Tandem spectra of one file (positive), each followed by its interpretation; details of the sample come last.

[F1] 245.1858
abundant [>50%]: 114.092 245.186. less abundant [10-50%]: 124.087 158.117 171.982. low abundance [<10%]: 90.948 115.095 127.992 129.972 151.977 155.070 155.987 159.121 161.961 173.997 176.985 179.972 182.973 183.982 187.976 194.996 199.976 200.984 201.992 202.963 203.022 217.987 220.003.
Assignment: Likely formula C12H24N2O3 ([M+H]+, ion C12H25N2O3+). (p = 0.82). Retention time: 68 s.
Assigned peaks: 245.186 = C12H25N2O3+ precursor; 158.117 = C8H16NO2+ (C4H9NO lost); 114.092 = C6H12NO+

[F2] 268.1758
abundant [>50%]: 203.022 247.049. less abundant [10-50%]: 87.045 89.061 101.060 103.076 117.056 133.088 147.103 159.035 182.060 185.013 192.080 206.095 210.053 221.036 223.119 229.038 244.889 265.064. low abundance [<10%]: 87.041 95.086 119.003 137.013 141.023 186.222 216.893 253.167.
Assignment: Likely formula C11H22O6 ([M+NH4]+, ion C11H26NO6+). Some main peaks are unassigned, so the spectrum may be mixed. Retention time: 93 s.

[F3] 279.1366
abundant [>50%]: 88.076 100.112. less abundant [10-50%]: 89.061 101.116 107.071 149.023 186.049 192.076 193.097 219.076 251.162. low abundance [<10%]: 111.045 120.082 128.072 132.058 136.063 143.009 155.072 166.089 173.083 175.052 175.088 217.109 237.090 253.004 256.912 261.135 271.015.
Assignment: Fragments with one fitting formula: 128.072 C6H10NO2+, 120.082 C8H10N+, 107.071 C4H11O3+, 100.112 C6H14N+, 89.061 C4H9O2+, 88.076 C4H10NO+. Retention time: 72 s.

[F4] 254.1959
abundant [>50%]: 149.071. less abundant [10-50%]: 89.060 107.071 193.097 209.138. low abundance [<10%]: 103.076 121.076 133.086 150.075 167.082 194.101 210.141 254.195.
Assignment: Mass differences fit C2H7N to 209.138. Fragments with one fitting formula: 107.071 C4H11O3+. Retention time: 95 s.

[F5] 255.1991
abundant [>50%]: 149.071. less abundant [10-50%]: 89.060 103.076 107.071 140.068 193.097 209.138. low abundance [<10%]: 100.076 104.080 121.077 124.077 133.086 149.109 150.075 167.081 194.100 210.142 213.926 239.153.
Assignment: Unassigned. Retention time: 89 s.

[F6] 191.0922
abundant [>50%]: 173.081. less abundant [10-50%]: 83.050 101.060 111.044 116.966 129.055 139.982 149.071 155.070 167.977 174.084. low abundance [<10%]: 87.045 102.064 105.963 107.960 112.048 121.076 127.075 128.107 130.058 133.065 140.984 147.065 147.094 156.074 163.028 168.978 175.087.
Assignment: Ion formula probably C8H15O5+. This scan alone may not settle the call. (p = 0.68). Retention time: 93 s.
Structure candidates for C8H14O5 [M+H]+, most likely first: 6-(2-hydroxyethoxy)-6-oxohexanoic acid, O=C(O)CCCCC(=O)OCCO (24%); 5-(2-hydroxy-1,3-dioxolan-2-yl)pentanoic acid, O=C(O)CCCCC1(O)OCCO1 (3%); other (73%)
Assigned peaks: 147.065 = C6H11O4+ (C2H4O lost); 129.055 = C6H9O3+ (C2H6O2 lost); 111.044 = C6H7O2+ (C2H8O3 lost); 101.060 = C5H9O2+ (C3H6O3 lost); 83.050 = C5H7O+

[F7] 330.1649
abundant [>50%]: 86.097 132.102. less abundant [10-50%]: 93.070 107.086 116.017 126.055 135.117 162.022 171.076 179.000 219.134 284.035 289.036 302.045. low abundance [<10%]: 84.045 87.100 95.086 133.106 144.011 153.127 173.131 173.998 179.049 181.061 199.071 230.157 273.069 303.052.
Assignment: Fragments with one fitting formula: 135.117 C10H15+, 107.086 C8H11+, 95.086 C7H11+, 93.070 C7H9+, 86.097 C5H12N+, 84.045 C4H6NO+. Commonly read as 86.097 (leucine or isoleucine immonium), though other structures fit. Formula candidates: C14H24N3O6+ (score 0.14, explains 64%). Retention time: 121 s.

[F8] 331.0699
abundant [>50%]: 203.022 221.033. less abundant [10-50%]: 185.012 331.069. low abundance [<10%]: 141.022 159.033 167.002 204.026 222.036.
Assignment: Mass differences fit C6H10O4 to 185.012. Retention time: 66 s.

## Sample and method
Organism: Homo sapiens
MS platform: Q Exactive
Study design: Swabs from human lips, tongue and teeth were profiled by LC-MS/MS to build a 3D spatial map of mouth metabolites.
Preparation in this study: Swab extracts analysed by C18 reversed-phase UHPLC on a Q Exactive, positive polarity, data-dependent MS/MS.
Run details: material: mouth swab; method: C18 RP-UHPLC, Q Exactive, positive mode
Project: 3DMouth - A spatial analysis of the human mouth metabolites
Tags: Human, Swab, Mouth, Teeth
MassIVE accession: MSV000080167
